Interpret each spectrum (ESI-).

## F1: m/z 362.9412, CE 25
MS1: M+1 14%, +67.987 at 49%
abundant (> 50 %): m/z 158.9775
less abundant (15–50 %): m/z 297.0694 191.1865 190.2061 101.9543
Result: Reads as inorganic or metal-containing ion. A better scan would help confirm this. Estimated probability 0.78. Observed at 5.7 min.

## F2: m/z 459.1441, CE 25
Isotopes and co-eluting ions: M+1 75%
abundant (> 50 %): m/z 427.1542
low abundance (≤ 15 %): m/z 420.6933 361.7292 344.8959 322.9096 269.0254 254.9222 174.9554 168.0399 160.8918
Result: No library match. No confident formula. Observed at 5.6 min.

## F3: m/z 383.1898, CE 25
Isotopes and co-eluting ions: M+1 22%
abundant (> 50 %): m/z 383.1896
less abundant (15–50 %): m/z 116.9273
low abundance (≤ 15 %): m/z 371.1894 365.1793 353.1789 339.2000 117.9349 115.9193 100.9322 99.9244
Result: Probably not a sample metabolite as such: iron adduct ion, FeC16H38NO3Cl-. Estimated probability 0.51. Observed at 5.6 min.

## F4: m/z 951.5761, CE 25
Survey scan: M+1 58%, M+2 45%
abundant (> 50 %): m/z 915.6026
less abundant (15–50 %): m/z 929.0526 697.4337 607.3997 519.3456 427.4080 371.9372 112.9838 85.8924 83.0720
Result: Tentative composition C56H84ClO10-. A better scan would help confirm this. Observed at 5.8 min.

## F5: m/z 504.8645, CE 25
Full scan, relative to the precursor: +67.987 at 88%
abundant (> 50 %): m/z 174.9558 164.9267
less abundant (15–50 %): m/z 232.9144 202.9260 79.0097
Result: Reads as inorganic or metal-containing ion. Estimated probability 0.65. Observed at 5.8 min.

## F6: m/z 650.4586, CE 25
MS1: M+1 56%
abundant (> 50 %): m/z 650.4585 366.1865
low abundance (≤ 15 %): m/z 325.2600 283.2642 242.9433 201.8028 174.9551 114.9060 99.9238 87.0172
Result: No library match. Candidate ion formulas, none certain: C44H60NO3- (score 0.22, explains 40%). Observed at 5.6 min.

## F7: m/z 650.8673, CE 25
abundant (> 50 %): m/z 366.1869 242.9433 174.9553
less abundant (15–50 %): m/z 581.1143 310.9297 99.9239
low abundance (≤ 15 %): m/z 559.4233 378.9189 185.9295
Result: Reads as inorganic or metal-containing ion. Estimated probability 0.80. The spectrum may be mixed. Observed at 5.6 min.

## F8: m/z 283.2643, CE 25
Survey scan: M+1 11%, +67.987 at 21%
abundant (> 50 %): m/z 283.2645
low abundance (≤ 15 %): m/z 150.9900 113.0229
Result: Tentative composition C18H35O2-. A better scan would help confirm this. Observed at 5.6 min.

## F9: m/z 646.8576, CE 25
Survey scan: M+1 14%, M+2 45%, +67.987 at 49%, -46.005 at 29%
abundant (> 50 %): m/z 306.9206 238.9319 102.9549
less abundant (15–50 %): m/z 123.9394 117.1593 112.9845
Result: Reads as inorganic or metal-containing ion. Estimated probability 0.80. Observed at 5.8 min.

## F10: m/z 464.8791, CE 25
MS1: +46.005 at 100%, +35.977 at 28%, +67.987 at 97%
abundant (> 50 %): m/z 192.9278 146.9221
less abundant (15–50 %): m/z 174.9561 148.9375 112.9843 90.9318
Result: Reads as inorganic or metal-containing ion. Estimated probability 0.80. Observed at 5.6 min.

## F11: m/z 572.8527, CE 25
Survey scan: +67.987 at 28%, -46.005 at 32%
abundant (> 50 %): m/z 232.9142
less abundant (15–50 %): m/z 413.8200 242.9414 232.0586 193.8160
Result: Reads as inorganic or metal-containing ion. Estimated probability 0.65. Observed at 5.7 min.

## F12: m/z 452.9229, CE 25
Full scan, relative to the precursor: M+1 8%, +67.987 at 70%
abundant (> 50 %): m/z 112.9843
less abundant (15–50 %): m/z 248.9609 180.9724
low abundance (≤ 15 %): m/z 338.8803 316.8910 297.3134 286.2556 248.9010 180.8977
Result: Reads as inorganic or metal-containing ion. Estimated probability 0.80. Observed at 5.6 min.

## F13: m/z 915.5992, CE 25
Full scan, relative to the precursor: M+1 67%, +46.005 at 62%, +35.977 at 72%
abundant (> 50 %): m/z 915.5974 [precursor] 697.4296 607.3989 [C38H55O6-] 277.1803 [C17H25O3-]
less abundant (15–50 %): m/z 479.2651 [C26H39O8-] 389.2341 [C23H33O5-] 205.1595 [C14H21O-]
low abundance (≤ 15 %): m/z 886.6225 655.4240 598.4485 491.2621 259.1693 [C17H23O2-] 95.0785
Result: [M-H]- of C56H84O10; a weak lead is CC(C)(C)c1cc(CCC(=O)OCC(CO)(COC(=O)CCc2cc(C(C)(C)C)c(O)c(C(C)(C)C)c2)COC(=O)CCc2cc(C(C)(C)C)c(O)c(C(C)(C)C)c2)cc(C(C)(C)C)c1O or something close to it. Estimated probability 0.53. Observed at 5.8 min.
Candidates for C56H84O10 [M-H]-, with the chance of each: 0.37 CC(C)(C)c1cc(CCC(=O)OCC(CO)(COC(=O)CCc2cc(C(C)(C)C)c(O)c(C(C)(C)C)c2)COC(=O)CCc2cc(C(C)(C)C)c(O)c(C(C)(C)C)c2)cc(C(C)(C)C)c1O; 0.63 other

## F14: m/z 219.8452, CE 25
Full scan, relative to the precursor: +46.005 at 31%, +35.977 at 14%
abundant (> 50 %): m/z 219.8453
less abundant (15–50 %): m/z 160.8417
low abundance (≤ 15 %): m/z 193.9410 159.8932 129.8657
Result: Reads as inorganic or metal-containing ion. Estimated probability 0.65. Observed at 5.7 min.

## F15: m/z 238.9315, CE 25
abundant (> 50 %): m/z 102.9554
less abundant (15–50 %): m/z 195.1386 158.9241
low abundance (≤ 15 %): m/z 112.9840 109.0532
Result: Reads as inorganic or metal-containing ion. A better scan would help confirm this. Estimated probability 0.78. The spectrum may be mixed. Observed at 5.7 min.

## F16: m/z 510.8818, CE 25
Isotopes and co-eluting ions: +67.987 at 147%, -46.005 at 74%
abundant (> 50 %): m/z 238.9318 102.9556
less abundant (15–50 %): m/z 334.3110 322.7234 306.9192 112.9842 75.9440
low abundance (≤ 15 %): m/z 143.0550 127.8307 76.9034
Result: Reads as inorganic or metal-containing ion. A better scan would help confirm this. Estimated probability 0.78. Observed at 5.6 min.

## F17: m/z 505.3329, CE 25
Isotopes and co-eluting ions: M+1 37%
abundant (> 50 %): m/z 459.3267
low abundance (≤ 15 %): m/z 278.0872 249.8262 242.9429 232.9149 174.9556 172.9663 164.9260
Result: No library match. Candidate ion formulas, none certain: C33H45O4- (score 0.38, explains 32%). Precursor loses CH2O2 to 459.3267. Observed at 5.8 min.

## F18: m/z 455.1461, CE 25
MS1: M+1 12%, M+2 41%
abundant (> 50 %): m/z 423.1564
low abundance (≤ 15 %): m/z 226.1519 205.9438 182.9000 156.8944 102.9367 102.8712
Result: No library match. Candidate ion formulas, none certain: C23H23N2O8- (score 0.19, explains 40%). Observed at 5.6 min.

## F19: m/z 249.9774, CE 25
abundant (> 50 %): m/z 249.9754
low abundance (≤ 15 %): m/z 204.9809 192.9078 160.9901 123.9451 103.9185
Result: Reads as inorganic or metal-containing ion. Estimated probability 0.65. Observed at 5.8 min.

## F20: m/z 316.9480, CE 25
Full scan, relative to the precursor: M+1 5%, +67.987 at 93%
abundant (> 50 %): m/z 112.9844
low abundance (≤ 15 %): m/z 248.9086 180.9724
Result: Reads as inorganic or metal-containing ion. Estimated probability 0.80. Observed at 5.6 min.

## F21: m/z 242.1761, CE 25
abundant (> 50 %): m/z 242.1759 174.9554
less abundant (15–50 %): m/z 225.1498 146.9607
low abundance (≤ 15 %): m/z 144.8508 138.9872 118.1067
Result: Tentative composition C13H24NO3-. The call may need more than this one scan. Some main peaks are unassigned, so the spectrum may be mixed. Observed at 5.7 min.

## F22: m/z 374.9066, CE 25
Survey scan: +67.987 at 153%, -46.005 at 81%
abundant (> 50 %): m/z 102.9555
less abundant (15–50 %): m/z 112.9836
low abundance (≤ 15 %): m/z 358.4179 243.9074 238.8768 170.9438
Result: Probably not a sample metabolite as such: salt cluster ion, C5H5O10ClNa5-. Estimated probability 0.97. Observed at 5.6 min.

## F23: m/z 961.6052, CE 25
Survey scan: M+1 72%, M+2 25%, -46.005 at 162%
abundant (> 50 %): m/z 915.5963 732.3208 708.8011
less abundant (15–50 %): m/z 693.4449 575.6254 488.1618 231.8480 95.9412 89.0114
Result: Tentative composition C57H85O12-. Another ion of the same compound would help confirm this. Some main peaks are unassigned, so the spectrum may be mixed. Observed at 5.8 min.

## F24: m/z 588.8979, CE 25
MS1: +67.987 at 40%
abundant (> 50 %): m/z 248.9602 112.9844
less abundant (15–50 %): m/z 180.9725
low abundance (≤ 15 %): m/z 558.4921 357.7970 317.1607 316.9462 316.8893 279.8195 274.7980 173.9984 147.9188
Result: Reads as inorganic or metal-containing ion. Estimated probability 0.80. Observed at 5.6 min.

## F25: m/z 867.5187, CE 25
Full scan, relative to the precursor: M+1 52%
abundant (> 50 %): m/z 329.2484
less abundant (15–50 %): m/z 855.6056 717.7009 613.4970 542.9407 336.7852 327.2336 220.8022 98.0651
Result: Likely formula C50H77O10P ([M-H]-, ion C50H76O10P-). Observed at 5.7 min.

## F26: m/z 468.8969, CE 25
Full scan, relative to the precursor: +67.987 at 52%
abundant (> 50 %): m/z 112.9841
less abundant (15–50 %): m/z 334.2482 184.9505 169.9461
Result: Reads as inorganic or metal-containing ion. Estimated probability 0.65. Observed at 5.6 min.

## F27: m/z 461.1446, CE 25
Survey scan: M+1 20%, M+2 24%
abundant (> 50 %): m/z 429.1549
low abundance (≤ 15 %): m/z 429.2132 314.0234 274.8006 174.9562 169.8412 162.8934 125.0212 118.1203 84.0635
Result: Probably not a sample metabolite as such: silver adduct ion, AgC18H35O5Na-. Estimated probability 0.60. Observed at 5.6 min.

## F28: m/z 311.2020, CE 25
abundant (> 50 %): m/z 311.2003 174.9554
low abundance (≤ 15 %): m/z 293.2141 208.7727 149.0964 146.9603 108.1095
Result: Tentative composition C21H27O2-. Some main peaks are unassigned, so the spectrum may be mixed. The spectrum may be mixed. Observed at 5.6 min.

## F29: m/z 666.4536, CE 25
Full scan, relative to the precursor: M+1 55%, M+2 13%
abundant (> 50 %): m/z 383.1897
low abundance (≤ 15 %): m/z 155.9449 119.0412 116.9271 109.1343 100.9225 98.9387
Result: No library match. Candidate ion formulas, none certain: C44H60NO4- (score 0.43, explains 48%). Observed at 5.6 min.

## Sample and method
Organism or sample type: Homo sapiens
MS platform: Thermo Q Exactive Orbitrap
This injection: a blank or control run
Study design: Targeted lipidomics of RCC4 clear cell renal carcinoma cells comparing STBD1 knockdown with control shRNA cells. The study asks how STBD1 affects lipid composition and lipid droplet metabolism. Runs were acquired in positive and negative ion mode, with pooled QC runs.
Extract: methanol-chloroform lipid extraction
Material: renal cancer cells
Strain: RCC4
Genotype: control shRNA (shNC)
Medium: DMEM with 10% fetal bovine serum
Method: negative ion mode
Project: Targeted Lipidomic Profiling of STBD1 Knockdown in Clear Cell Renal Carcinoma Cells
